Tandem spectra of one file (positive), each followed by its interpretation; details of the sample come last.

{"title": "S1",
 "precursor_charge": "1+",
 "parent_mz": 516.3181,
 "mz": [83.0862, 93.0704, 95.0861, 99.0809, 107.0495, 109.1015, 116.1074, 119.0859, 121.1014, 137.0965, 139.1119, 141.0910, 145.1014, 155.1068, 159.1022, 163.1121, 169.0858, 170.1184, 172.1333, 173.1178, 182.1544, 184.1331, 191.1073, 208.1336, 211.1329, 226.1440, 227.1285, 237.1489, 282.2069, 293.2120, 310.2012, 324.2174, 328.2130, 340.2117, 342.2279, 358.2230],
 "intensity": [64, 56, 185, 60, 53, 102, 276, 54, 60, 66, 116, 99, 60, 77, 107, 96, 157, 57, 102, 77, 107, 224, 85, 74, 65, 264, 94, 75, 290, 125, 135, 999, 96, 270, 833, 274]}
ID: Best ion formula, uncertain: C26H46NO9+. tR 7.5 min.
Chance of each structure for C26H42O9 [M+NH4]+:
  Pseudomonic acid D, CC(=CC(=O)OCCCCC=CCCC(=O)O)CC1OCC(CC2OC2C(C)C(C)O)C(O)C1O 0.15
  something else 0.85
Peak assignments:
  83.0862: C6H11+
  93.0704: C7H9+
  95.0861: C7H11+
  99.0809: C6H11O+
  107.0495: C7H7O+
  109.1015: C8H13+
  116.1074: C6H14NO+
  119.0859: C9H11+
  121.1014: C9H13+
  137.0965: C9H13O+
  139.1119: C9H15O+
  141.0910: C8H13O2+
  145.1014: C11H13+
  155.1068: C9H15O2+
  159.1022: C8H15O3+
  163.1121: C11H15O+
  169.0858: C9H13O3+
  170.1184: C9H16NO2+
  172.1333: C9H18NO2+
  173.1178: C9H17O3+
  182.1544: C11H20NO+
  184.1331: C10H18NO2+
  191.1073: C12H15O2+
  208.1336: C12H18NO2+
  211.1329: C12H19O3+
  226.1440: C12H20NO3+
  227.1285: C12H19O4+
  237.1489: C14H21O3+
  282.2069: C16H28NO3+
  293.2120: C18H29O3+
  310.2012: C17H28NO4+
  324.2174: C18H30NO4+
  328.2130: C17H30NO5+
  340.2117: C18H30NO5+
  342.2279: C18H32NO5+
  358.2230: C18H32NO6+

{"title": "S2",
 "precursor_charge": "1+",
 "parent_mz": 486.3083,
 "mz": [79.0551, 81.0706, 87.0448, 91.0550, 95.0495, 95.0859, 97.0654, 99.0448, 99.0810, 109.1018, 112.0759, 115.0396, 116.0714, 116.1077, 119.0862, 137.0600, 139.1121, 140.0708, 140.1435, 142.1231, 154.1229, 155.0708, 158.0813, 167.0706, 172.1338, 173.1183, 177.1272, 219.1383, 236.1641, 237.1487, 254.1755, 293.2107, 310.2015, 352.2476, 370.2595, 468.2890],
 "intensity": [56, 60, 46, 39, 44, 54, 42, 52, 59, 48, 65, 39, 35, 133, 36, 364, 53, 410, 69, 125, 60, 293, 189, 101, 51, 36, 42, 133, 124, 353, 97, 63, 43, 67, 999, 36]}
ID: Best ion formula, uncertain: C25H44NO8+. tR 7.5 min.
Peak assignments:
  79.0551: C6H7+
  81.0706: C6H9+
  87.0448: C4H7O2+
  95.0495: C6H7O+
  95.0859: C7H11+
  97.0654: C6H9O+
  99.0448: C5H7O2+
  99.0810: C6H11O+
  109.1018: C8H13+
  112.0759: C6H10NO+
  116.1077: C6H14NO+
  137.0600: C8H9O2+
  139.1121: C9H15O+
  140.0708: C7H10NO2+
  140.1435: C9H18N+
  142.1231: C8H16NO+
  154.1229: C9H16NO+
  155.0708: C8H11O3+
  158.0813: C7H12NO3+
  167.0706: C9H11O3+
  172.1338: C9H18NO2+
  177.1272: C12H17O+
  219.1383: C14H19O2+
  237.1487: C14H21O3+
  254.1755: C14H24NO3+
  293.2107: C18H29O3+
  310.2015: C17H28NO4+
  370.2595: C20H36NO5+

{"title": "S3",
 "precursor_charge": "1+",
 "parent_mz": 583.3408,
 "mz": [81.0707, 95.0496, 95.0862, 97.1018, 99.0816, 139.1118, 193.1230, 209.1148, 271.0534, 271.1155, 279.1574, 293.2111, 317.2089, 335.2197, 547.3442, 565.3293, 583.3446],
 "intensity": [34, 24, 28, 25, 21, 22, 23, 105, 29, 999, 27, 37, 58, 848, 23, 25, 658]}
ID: Formula candidates: C30H51N2O7S+ 0.53. Top candidate: [M+H]+ of C30H50N2O7S. Assuming C30H51N2O7S+: main product ions: 335.2197 C15H31N2O6+, 317.2089 C15H29N2O5+, 271.1155 C17H19OS+, 209.1148 C7H17N2O5+. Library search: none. tR 7.5 min.

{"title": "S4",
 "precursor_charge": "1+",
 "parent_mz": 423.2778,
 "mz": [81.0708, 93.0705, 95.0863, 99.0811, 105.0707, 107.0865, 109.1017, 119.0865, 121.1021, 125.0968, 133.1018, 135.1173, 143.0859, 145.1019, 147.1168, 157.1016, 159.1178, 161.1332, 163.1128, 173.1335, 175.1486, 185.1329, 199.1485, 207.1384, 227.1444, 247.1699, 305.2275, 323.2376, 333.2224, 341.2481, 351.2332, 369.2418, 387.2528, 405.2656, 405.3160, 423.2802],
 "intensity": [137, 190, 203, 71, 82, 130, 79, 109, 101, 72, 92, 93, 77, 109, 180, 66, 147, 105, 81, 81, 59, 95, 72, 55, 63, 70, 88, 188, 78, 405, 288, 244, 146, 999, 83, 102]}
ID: Small ions: 173.1335 C13H17+, 163.1128 C11H15O+, 161.1332 C12H17+, 159.1178 C12H15+, 157.1016 C12H13+, 147.1168 C11H15+, 145.1019 C11H13+, 143.0859 C11H11+, 135.1173 C10H15+, 133.1018 C10H13+, 125.0968 C8H13O+, 121.1021 C9H13+, 119.0865 C9H11+, 109.1017 C8H13+, 107.0865 C8H11+, 105.0707 C8H9+, 99.0811 C6H11O+, 95.0863 C7H11+, 93.0705 C7H9+, 81.0708 C6H9+. Formula candidates: C25H35N4O2+ 0.12. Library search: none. tR 7.5 min.

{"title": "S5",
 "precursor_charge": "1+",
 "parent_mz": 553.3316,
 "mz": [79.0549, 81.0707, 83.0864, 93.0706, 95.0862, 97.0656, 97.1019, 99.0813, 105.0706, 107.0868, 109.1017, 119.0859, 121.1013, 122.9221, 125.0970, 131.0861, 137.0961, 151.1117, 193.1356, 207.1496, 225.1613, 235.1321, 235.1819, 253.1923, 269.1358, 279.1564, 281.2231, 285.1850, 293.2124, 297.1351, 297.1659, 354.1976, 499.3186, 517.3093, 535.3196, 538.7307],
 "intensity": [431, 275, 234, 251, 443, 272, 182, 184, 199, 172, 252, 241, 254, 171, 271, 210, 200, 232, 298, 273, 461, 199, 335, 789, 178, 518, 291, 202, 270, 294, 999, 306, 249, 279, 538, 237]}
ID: Best ion formula, uncertain: C29H49N2O6S+. tR 7.5 min.
Peak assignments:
  79.0549: C6H7+
  81.0707: C6H9+
  83.0864: C6H11+
  93.0706: C7H9+
  95.0862: C7H11+
  97.0656: C6H9O+
  97.1019: C7H13+
  99.0813: C6H11O+
  105.0706: C8H9+
  107.0868: C8H11+
  109.1017: C8H13+
  119.0859: C9H11+
  121.1013: C9H13+
  125.0970: C8H13O+
  131.0861: C10H11+
  137.0961: C9H13O+
  151.1117: C10H15O+
  207.1496: C12H19N2O+
  225.1613: C12H21N2O2+
  235.1819: C14H23N2O+
  253.1923: C14H25N2O2+
  269.1358: C18H21S+
  279.1564: C11H23N2O6+
  281.2231: C16H29N2O2+
  285.1850: C19H25O2+
  293.2124: C18H29O3+
  297.1351: C15H21O6+
  297.1659: C23H21+
  354.1976: C15H32NO6S+
  499.3186: C29H43N2O5+
  517.3093: C29H45N2O4S+
  535.3196: C29H47N2O5S+

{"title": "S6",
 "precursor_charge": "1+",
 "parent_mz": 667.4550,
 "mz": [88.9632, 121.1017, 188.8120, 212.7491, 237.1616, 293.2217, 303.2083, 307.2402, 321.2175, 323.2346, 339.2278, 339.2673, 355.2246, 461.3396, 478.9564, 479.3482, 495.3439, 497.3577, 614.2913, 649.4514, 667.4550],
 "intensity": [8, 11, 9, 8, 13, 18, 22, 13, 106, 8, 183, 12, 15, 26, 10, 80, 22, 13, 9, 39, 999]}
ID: Small ions: 121.1017 C9H13+. Formula candidates: C36H63N2O9+ 0.11. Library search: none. tR 7.4 min.

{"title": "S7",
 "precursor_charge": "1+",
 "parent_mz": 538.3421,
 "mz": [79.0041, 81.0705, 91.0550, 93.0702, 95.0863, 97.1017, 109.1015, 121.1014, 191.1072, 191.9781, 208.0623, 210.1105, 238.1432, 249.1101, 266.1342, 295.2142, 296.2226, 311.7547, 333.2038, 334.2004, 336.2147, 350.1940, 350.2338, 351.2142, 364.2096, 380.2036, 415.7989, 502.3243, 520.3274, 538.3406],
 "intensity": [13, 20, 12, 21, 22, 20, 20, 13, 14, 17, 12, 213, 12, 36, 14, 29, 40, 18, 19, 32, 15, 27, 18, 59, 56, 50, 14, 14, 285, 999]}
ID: Small ions: 109.1015 C8H13+, 97.1017 C7H13+, 95.0863 C7H11+, 93.0702 C7H9+, 81.0705 C6H9+. No confident formula. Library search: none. tR 7.5 min.

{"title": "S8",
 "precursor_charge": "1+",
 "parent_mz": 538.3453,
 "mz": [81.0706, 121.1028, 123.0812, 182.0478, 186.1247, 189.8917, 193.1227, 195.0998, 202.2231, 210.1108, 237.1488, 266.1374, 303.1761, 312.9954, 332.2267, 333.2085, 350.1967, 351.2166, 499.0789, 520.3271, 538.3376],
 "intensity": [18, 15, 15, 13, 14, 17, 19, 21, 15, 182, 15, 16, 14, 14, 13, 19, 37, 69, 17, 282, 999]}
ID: Small ions: 123.0812 C8H11O+, 81.0706 C6H9+. No confident formula. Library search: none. tR 7.5 min.

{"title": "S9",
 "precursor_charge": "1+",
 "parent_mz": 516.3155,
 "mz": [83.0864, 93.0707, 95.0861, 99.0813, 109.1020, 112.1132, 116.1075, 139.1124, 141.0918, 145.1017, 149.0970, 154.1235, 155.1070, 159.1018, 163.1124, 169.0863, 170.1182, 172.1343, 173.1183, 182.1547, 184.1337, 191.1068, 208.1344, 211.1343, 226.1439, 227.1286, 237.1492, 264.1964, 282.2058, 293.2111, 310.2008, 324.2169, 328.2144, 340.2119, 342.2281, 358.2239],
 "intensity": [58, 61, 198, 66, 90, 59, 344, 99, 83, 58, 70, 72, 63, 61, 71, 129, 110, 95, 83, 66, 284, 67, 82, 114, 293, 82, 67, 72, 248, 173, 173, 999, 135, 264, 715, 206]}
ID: Best ion formula, uncertain: C26H46NO9+. tR 7.5 min.
Chance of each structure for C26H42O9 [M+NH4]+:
  Pseudomonic acid D, CC(=CC(=O)OCCCCC=CCCC(=O)O)CC1OCC(CC2OC2C(C)C(C)O)C(O)C1O 0.15
  something else 0.85
Peak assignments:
  83.0864: C6H11+
  93.0707: C7H9+
  95.0861: C7H11+
  99.0813: C6H11O+
  109.1020: C8H13+
  112.1132: C7H14N+
  116.1075: C6H14NO+
  139.1124: C9H15O+
  141.0918: C8H13O2+
  145.1017: C11H13+
  149.0970: C10H13O+
  154.1235: C9H16NO+
  155.1070: C9H15O2+
  159.1018: C8H15O3+
  163.1124: C11H15O+
  169.0863: C9H13O3+
  170.1182: C9H16NO2+
  172.1343: C9H18NO2+
  173.1183: C9H17O3+
  182.1547: C11H20NO+
  184.1337: C10H18NO2+
  191.1068: C12H15O2+
  208.1344: C12H18NO2+
  211.1343: C12H19O3+
  226.1439: C12H20NO3+
  227.1286: C12H19O4+
  237.1492: C14H21O3+
  264.1964: C16H26NO2+
  293.2111: C18H29O3+
  324.2169: C18H30NO4+
  328.2144: C17H30NO5+
  340.2119: C18H30NO5+
  342.2281: C18H32NO5+
  358.2239: C18H32NO6+

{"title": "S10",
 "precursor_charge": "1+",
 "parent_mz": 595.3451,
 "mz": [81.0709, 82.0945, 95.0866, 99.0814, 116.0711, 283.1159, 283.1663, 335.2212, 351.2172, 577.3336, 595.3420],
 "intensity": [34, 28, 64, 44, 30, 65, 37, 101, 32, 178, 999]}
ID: Small ions: 116.0711 C5H10NO2+, 99.0814 C6H11O+, 95.0866 C7H11+, 81.0709 C6H9+. No confident formula. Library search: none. tR 7.5 min.

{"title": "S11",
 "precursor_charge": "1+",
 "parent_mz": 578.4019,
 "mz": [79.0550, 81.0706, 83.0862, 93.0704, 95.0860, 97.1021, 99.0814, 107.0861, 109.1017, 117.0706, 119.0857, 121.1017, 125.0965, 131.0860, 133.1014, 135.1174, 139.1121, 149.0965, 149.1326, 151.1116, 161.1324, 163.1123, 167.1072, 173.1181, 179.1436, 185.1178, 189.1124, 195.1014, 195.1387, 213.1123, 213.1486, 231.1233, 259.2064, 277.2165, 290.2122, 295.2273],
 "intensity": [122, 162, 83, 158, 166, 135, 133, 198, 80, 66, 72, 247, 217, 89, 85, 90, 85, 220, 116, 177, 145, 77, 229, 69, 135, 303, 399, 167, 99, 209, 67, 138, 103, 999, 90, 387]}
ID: Small ions: 173.1181 C9H17O3+, 163.1123 C11H15O+, 161.1324 C12H17+, 149.1326 C11H17+, 135.1174 C10H15+, 133.1014 C10H13+, 131.0860 C10H11+, 121.1017 C9H13+, 119.0857 C9H11+, 117.0706 C9H9+, 109.1017 C8H13+, 107.0861 C8H11+, 99.0814 C6H11O+, 97.1021 C7H13+, 95.0860 C7H11+, 93.0704 C7H9+, 83.0862 C6H11+, 81.0706 C6H9+, 79.0550 C6H7+. No confident formula. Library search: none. tR 7.5 min.

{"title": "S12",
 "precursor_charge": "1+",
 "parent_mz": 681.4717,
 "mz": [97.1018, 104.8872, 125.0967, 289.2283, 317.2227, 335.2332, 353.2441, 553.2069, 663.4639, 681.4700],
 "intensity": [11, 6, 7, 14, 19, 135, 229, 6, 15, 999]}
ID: Formula candidates: C37H65N2O9+ 0.13. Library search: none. tR 7.5 min.

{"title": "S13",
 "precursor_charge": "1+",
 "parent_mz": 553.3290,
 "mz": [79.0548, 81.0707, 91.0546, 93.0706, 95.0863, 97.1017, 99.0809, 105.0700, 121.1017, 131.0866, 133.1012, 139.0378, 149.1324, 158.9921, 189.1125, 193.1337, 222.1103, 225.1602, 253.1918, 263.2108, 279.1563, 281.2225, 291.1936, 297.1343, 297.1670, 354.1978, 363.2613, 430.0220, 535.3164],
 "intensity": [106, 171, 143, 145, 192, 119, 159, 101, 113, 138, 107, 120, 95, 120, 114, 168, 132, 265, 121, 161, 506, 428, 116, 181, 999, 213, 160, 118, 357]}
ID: Small ions: 149.1324 C11H17+, 133.1012 C10H13+, 131.0866 C10H11+, 121.1017 C9H13+, 105.0700 C8H9+, 99.0809 C6H11O+, 97.1017 C7H13+, 95.0863 C7H11+, 93.0706 C7H9+, 91.0546 C7H7+, 81.0707 C6H9+, 79.0548 C6H7+. No confident formula. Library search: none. tR 7.5 min.

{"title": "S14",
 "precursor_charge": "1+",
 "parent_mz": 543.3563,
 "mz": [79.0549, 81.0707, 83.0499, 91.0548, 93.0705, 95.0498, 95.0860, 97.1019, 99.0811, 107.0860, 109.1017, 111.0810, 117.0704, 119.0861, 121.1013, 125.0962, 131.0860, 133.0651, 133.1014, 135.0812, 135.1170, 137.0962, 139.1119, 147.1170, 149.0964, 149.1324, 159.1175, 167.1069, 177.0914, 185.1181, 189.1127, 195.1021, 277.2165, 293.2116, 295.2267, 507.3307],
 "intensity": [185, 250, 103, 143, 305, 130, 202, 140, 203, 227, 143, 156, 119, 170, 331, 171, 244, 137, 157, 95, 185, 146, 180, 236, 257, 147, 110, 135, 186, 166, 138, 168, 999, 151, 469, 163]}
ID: Formula candidates: C26H55O9S+ 0.55; C28H52N2O6P+ 0.41. Top candidate: [M+H]+ of C26H54O9S. Assuming C26H55O9S+: peaks explained: 295.2267 C18H31O3+, 293.2116 C18H29O3+, 277.2165 C18H29O2+, 195.1021 C11H15O3+, 189.1127 C9H17O4+, 185.1181 C10H17O3+, 177.0914 C11H13O2+, 167.1069 C10H15O2+, 159.1175 C12H15+, 149.1324 C11H17+, 149.0964 C10H13O+, 147.1170 C11H15+, 139.1119 C9H15O+, 137.0962 C9H13O+, 135.1170 C10H15+, 135.0812 C9H11O+, 133.1014 C10H13+, 133.0651 C9H9O+, 131.0860 C10H11+, 125.0962 C8H13O+, 121.1013 C9H13+, 119.0861 C9H11+, 117.0704 C9H9+, 111.0810 C7H11O+, 109.1017 C8H13+, 107.0860 C8H11+, 99.0811 C6H11O+, 97.1019 C7H13+, 95.0860 C7H11+, 95.0498 C6H7O+, 93.0705 C7H9+, 91.0548 C7H7+, 83.0499 C5H7O+, 81.0707 C6H9+, 79.0549 C6H7+. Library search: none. tR 7.5 min.

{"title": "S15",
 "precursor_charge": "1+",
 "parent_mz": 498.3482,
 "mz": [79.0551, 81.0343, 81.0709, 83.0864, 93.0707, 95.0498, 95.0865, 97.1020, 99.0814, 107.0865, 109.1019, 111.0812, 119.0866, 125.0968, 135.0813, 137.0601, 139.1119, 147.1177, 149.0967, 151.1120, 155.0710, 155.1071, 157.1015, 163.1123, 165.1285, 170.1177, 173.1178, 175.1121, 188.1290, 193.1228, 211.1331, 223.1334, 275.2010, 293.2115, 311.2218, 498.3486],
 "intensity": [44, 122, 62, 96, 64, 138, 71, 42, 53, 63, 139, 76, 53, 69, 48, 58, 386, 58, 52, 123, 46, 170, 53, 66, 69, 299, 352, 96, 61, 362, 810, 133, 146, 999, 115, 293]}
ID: Small ions: 165.1285 C11H17O+, 163.1123 C11H15O+, 157.1015 C12H13+, 149.0967 C10H13O+, 147.1177 C11H15+, 125.0968 C8H13O+, 119.0866 C9H11+, 111.0812 C7H11O+, 109.1019 C8H13+, 107.0865 C8H11+, 99.0814 C6H11O+, 95.0865 C7H11+, 95.0498 C6H7O+, 93.0707 C7H9+, 83.0864 C6H11+, 81.0709 C6H9+, 81.0343 C5H5O+. No confident formula. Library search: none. tR 7.5 min.

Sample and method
Sample origin: Mus musculus
Mass spectrometer: Q Exactive
Method: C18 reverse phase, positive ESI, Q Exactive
Material: feces
Health: healthy
Extract: methanol-water (4:1)
Study: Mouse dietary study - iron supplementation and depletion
